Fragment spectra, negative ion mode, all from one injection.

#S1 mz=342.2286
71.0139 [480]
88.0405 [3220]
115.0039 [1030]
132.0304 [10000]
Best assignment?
Ion formula probably C18H32NO5-. CE 27.5.
Peak assignments: 132.0304: C4H6NO4-; 115.0039: C4H3O4-; 88.0405: C3H6NO2-; 71.0139: C3H3O2-
Structure candidates for C18H33NO5 [M-H]-, most likely first: N-Myristoyl Aspartic acid, CCCCCCCCCCCCCC(=O)NC(CC(=O)O)C(=O)O, p=0.34; 2-[carboxymethyl(tetradecanoyl)amino]acetic acid, CCCCCCCCCCCCCC(=O)N(CC(=O)O)CC(=O)O, p=0.08; something else, p=0.58

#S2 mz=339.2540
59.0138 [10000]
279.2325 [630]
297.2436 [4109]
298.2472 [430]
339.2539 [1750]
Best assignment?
[M-H]- of C20H36O4; a weak lead is 8-acetyloxyoctadec-9-enoic acid, CCCCCCCCC=CC(CCCCCCC(=O)O)OC(C)=O or something close to it. Likely class: Fatty Acyls. CE 27.5.
Peak assignments: 339.2539: precursor; 297.2436: C18H33O3- (C2H2O lost); 279.2325: C18H31O2- (C2H4O2 lost); 59.0138: C2H3O2-
Structure candidates for C20H36O4 [M-H]-, most likely first: 8-acetyloxyoctadec-9-enoic acid, CCCCCCCCC=CC(CCCCCCC(=O)O)OC(C)=O, p=0.18; 12-acetyloxyoctadec-9-enoic acid, CCCCCCC(CC=CCCCCCCCC(=O)O)OC(C)=O, p=0.14; 10-acetyloxyoctadec-8-enoic acid, CCCCCCCCC(C=CCCCCCCC(=O)O)OC(C)=O, p=0.09; 9-acetyloxyoctadec-12-enoic acid, CCCCCC=CCCC(CCCCCCCC(=O)O)OC(C)=O, p=0.06; 2-acetyloxyoctadec-9-enoic acid, CCCCCCCCC=CCCCCCCC(OC(C)=O)C(=O)O, p=0.06; something else, p=0.47

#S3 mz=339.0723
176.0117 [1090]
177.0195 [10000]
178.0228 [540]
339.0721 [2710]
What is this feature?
[M-H]- of C15H16O9; a weak lead is Esculin, O=c1ccc2cc(OC3OC(CO)C(O)C(O)C3O)c(O)cc2o1 or something close to it. CE 27.5.
Peak assignments: 339.0721: precursor; 177.0195: C9H5O4-
Structure candidates for C15H16O9 [M-H]-, most likely first: Esculin, O=c1ccc2cc(OC3OC(CO)C(O)C(O)C3O)c(O)cc2o1, p=0.52; Cichoriin, O=c1ccc2cc(O)c(OC3OC(CO)C(O)C(O)C3O)cc2o1, p=0.06; Daphnin, O=c1ccc2ccc(OC3OC(CO)C(O)C(O)C3O)c(O)c2o1, p=0.04; something else, p=0.38

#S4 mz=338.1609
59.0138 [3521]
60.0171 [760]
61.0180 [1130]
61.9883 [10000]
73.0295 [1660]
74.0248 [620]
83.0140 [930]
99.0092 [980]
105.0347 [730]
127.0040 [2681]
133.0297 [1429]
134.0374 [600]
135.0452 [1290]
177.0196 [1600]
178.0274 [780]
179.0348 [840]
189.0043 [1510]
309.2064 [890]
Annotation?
Ion formula probably C17H24NO6-. CE 27.5.
Peak assignments: 179.0348: C9H7O4-; 177.0196: C9H5O4-; 135.0452: C8H7O2-; 133.0297: C8H5O2-; 127.0040: C5H3O4-; 105.0347: C7H5O-; 99.0092: C4H3O3-; 83.0140: C4H3O2-; 74.0248: C2H4NO2-; 73.0295: C3H5O2-; 59.0138: C2H3O2-

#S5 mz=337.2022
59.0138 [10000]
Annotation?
Ion formula probably C19H29O5-. CE 27.5.
Peak assignments: 59.0138: C2H3O2-

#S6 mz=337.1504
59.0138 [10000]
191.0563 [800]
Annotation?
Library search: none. Candidate ion formulas, none certain: C14H25O9- (86% of fragment height). If C14H25O9-: peaks explained: 191.0563 C7H11O6-, 59.0138 C2H3O2-. CE 27.5.

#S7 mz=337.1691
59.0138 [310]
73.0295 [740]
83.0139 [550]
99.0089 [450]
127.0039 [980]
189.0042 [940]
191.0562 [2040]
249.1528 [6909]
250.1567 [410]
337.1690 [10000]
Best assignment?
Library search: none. Candidate ion formulas, none certain: C15H29O6S- (85% of fragment height). By mass alone: 127.0039 C5H3O4-, 99.0089 C4H3O3-, 83.0139 C4H3O2-, 73.0295 C3H5O2-. CE 27.5.

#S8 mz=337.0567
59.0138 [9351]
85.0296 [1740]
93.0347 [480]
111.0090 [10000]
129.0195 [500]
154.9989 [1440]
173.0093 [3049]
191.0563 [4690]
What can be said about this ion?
[M-H]- of C15H14O9; a weak lead is O=C(O)CC(C(=O)O)C(OC(=O)C=Cc1ccc(O)cc1)C(=O)O or something close to it. CE 27.5.
Peak assignments: 173.0093: C6H5O6-; 129.0195: C5H5O4-; 111.0090: C5H3O3-; 93.0347: C6H5O-; 85.0296: C4H5O2-; 59.0138: C2H3O2-
Structure candidates for C15H14O9 [M-H]-, most likely first: O=C(O)CC(C(=O)O)C(OC(=O)C=Cc1ccc(O)cc1)C(=O)O, p=0.34; O=C(O)CC(CC(=O)O)(OC(=O)C=Cc1ccc(O)cc1)C(=O)O (in silico), p=0.04; something else, p=0.62

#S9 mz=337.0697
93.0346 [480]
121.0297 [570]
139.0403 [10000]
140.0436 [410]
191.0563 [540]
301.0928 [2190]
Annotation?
Likely formula C13H18O8 ([M+Cl]-, ion C13H18ClO8-). CE 27.5.
Peak assignments: 301.0928: C13H17O8- (HCl lost); 191.0563: C7H11O6-; 139.0403: C7H7O3-; 121.0297: C7H5O2-; 93.0346: C6H5O-

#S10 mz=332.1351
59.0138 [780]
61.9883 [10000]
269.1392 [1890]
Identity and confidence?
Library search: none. Candidate ion formulas, none certain: C14H22NO8- (67% of fragment height). By mass alone: 59.0138 C2H3O2-. CE 27.5.

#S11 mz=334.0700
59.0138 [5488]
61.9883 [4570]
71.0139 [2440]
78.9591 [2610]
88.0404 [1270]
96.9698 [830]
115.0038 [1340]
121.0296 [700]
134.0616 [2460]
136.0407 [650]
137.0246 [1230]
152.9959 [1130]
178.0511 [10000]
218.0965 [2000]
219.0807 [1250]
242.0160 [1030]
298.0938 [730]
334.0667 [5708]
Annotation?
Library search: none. Candidate ion formulas, none certain: C12H17NO8P- (83% of fragment height); C13H17ClNO7- (92% of fragment height). By mass alone: 115.0038 C4H3O4-, 88.0404 C3H6NO2-, 71.0139 C3H3O2-, 59.0138 C2H3O2-. CE 27.5.

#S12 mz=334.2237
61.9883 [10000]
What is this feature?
Ion formula probably C16H32NO6-. CE 27.5.

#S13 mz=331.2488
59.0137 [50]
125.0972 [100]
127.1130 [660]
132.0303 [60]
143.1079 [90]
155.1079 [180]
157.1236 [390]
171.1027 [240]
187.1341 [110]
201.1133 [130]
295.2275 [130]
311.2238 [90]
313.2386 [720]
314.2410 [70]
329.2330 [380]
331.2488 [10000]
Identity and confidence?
Likely formula C18H36O5 ([M-H]-, ion C18H35O5-). Likely class: Fatty Acyls. CE 27.5.
Peak assignments: 331.2488: precursor; 313.2386: C18H33O4- (H2O lost); 295.2275: C18H31O3- (2 H2O lost); 201.1133: C10H17O4-; 187.1341: C10H19O3-; 171.1027: C9H15O3-; 157.1236: C9H17O2-; 155.1079: C9H15O2-; 143.1079: C8H15O2-; 127.1130: C8H15O-; 125.0972: C8H13O-; 59.0137: C2H3O2-
Structure candidates for C18H36O5 [M-H]-, most likely first: Isophloionolic acid, O=C(O)CCCCCCCC(O)C(O)CCCCCCCCO, p=0.30; 9,10,11-trihydroxyoctadecanoic acid, CCCCCCCC(O)C(O)C(O)CCCCCCCC(=O)O, p=0.19; 9,10,13-trihydroxystearic acid, CCCCCC(O)CCC(O)C(O)CCCCCCCC(=O)O, p=0.03; something else, p=0.48

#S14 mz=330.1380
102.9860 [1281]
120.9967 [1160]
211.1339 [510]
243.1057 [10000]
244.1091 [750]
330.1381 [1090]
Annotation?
Ion formula probably C15H24NO5S-. CE 27.5.
Peak assignments: 330.1381: precursor; 243.1057: C12H19O3S- (C3H5NO2 lost); 211.1339: C12H19O3-; 120.9967: C3H5O3S-; 102.9860: C3H3O2S-

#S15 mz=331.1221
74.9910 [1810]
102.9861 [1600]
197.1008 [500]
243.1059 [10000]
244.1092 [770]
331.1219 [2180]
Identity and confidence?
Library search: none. Candidate ion formulas, none certain: C15H23O6S- (88% of fragment height). If C15H23O6S-: fragment formulas: 243.1059 C12H19O3S-, 197.1008 C11H17OS-, 102.9861 C3H3O2S-, 74.9910 C2H3OS-. CE 27.5.

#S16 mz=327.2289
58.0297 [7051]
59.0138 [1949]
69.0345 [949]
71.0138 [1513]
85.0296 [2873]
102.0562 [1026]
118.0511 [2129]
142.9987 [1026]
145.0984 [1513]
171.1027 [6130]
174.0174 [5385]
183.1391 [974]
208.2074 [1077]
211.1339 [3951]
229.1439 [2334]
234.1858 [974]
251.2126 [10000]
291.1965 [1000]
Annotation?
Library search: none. Candidate ion formulas, none certain: C17H31N2O4- (82% of fragment height). The first would be C17H32N2O4 as [M-H]-. If C17H31N2O4-: peaks explained: 251.2126 C15H27N2O-, 234.1858 C15H24NO-, 229.1439 C12H21O4-, 211.1339 C12H19O3-, 208.2074 C14H26N-, 183.1391 C11H19O2-, 171.1027 C9H15O3-, 145.0984 C6H13N2O2-, 118.0511 C4H8NO3-, 102.0562 C4H8NO2-, 85.0296 C4H5O2-, 71.0138 C3H3O2-, 69.0345 C4H5O-, 59.0138 C2H3O2-, 58.0297 C2H4NO-. CE 27.5.

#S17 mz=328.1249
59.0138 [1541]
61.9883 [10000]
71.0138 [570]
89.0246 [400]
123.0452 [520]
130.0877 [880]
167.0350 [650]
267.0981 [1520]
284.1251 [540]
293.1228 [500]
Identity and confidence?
Ion formula probably C11H22NO10-. CE 27.5.
Peak assignments: 167.0350: C8H7O4-; 130.0877: C6H12NO2-; 123.0452: C7H7O2-; 89.0246: C3H5O3-; 71.0138: C3H3O2-; 59.0138: C2H3O2-

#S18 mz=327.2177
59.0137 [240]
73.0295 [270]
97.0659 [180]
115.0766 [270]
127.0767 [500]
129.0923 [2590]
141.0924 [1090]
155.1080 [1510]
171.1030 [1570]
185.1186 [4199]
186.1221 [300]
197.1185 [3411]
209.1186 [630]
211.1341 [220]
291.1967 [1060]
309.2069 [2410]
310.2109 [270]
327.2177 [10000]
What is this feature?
Tentatively the lipid FA 18:2;O3 (C18H32O5, [M-H]-). CE 27.5.
Peak assignments: 327.2177: precursor; 309.2069: C18H29O4- (H2O lost); 291.1967: C18H27O3- (2 H2O lost); 211.1341: C12H19O3-; 209.1186: C12H17O3-; 197.1185: C11H17O3-; 185.1186: C10H17O3-; 171.1030: C9H15O3-; 155.1080: C9H15O2-; 141.0924: C8H13O2-; 129.0923: C7H13O2-; 127.0767: C7H11O2-; 115.0766: C6H11O2-; 97.0659: C6H9O-; 73.0295: C3H5O2-; 59.0137: C2H3O2-

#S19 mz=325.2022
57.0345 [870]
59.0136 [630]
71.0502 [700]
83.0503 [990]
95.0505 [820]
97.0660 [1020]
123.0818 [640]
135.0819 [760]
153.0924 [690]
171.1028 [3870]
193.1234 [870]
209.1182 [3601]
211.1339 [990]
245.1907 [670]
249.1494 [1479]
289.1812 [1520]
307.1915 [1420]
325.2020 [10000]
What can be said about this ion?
Tentatively the lipid FA 18:3;O3 (C18H30O5, [M-H]-). CE 27.5.
Peak assignments: 325.2020: precursor; 307.1915: C18H27O4- (H2O lost); 289.1812: C18H25O3- (2 H2O lost); 249.1494: C15H21O3- (C3H8O2 lost); 245.1907: C17H25O- (CH4O4 lost); 211.1339: C12H19O3-; 209.1182: C12H17O3-; 193.1234: C12H17O2-; 171.1028: C9H15O3-; 153.0924: C9H13O2-; 135.0819: C9H11O-; 123.0818: C8H11O-; 97.0660: C6H9O-; 95.0505: C6H7O-; 83.0503: C5H7O-; 71.0502: C4H7O-; 59.0136: C2H3O2-; 57.0345: C3H5O-

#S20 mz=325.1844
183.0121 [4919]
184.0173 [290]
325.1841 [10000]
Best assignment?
[M-H]- of C18H30O3S; a weak lead is 4-dodecan-6-ylbenzenesulfonic acid, CCCCCCC(CCCCC)c1ccc(S(=O)(=O)O)cc1 or something close to it. CE 27.5.
Peak assignments: 325.1841: precursor; 183.0121: C8H7O3S-
Structure candidates for C18H30O3S [M-H]-, most likely first: 4-dodecan-3-ylbenzenesulfonic acid, CCCCCCCCCC(CC)c1ccc(S(=O)(=O)O)cc1, p=0.30; 4-dodecan-2-ylbenzenesulfonic acid, CCCCCCCCCCC(C)c1ccc(S(=O)(=O)O)cc1, p=0.09; 4-dodecan-6-ylbenzenesulfonic acid, CCCCCCC(CCCCC)c1ccc(S(=O)(=O)O)cc1, p=0.03; 4-(4,6,8-trimethylnonan-3-yl)benzenesulfonic acid, CCC(c1ccc(S(=O)(=O)O)cc1)C(C)CC(C)CC(C)C, p=0.03; something else, p=0.55

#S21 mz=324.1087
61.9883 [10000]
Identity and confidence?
Ion formula probably C15H18NO7-. CE 27.5.

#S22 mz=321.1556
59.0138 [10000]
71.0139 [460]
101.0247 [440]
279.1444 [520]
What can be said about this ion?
Likely formula C14H26O8 ([M-H]-, ion C14H25O8-). CE 27.5.
Peak assignments: 279.1444: C12H23O7- (C2H2O lost); 101.0247: C4H5O3-; 71.0139: C3H3O2-; 59.0138: C2H3O2-

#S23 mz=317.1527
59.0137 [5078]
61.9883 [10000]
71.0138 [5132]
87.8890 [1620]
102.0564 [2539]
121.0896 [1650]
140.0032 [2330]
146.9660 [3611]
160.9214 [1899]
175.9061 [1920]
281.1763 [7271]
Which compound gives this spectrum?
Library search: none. No formula scored well. Neutral losses: HCl to 281.1763. By mass alone: 102.0564 C4H8NO2-, 71.0138 C3H3O2-, 59.0137 C2H3O2-. CE 27.5.

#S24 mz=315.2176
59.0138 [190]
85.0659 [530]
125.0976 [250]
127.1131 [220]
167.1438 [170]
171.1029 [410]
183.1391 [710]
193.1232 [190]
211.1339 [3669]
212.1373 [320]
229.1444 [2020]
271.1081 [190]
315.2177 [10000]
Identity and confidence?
Tentatively the lipid FA 17:1;O3 (C17H32O5, [M-H]-). CE 27.5.
Peak assignments: 315.2177: precursor; 229.1444: C12H21O4- (C5H10O lost); 211.1339: C12H19O3-; 183.1391: C11H19O2-; 171.1029: C9H15O3-; 167.1438: C11H19O-; 127.1131: C8H15O-; 125.0976: C8H13O-; 85.0659: C5H9O-; 59.0138: C2H3O2-

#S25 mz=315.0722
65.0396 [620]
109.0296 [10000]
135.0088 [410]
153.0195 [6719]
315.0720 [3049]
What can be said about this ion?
[M-H]- of C13H16O9; a weak lead is 2,3-dihydroxybenzoic acid 3-O-glucoside, O=C(O)c1cccc(OC2OC(CO)C(O)C(O)C2O)c1O or something close to it. Likely class: Organooxygen compounds. CE 27.5.
Peak assignments: 315.0720: precursor; 153.0195: C7H5O4-; 109.0296: C6H5O2-; 65.0396: C5H5-
Structure candidates for C13H16O9 [M-H]-, most likely first: 2,3-dihydroxybenzoic acid 3-O-glucoside, O=C(O)c1cccc(OC2OC(CO)C(O)C(O)C2O)c1O, p=0.18; Protocatechuic acid 3-glucoside, O=C(O)c1ccc(O)c(OC2OC(CO)C(O)C(O)C2O)c1, p=0.09; Protocatechuic acid 4-O-beta-glucoside, O=C(O)c1ccc(OC2OC(CO)C(O)C(O)C2O)c(O)c1, p=0.06; something else, p=0.67

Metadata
Study organism: Coriandrum sativum
Instrument: Q Exactive
Project: Reference metabolome of Coriandrum sativum, several tissues, redundant spectra removed
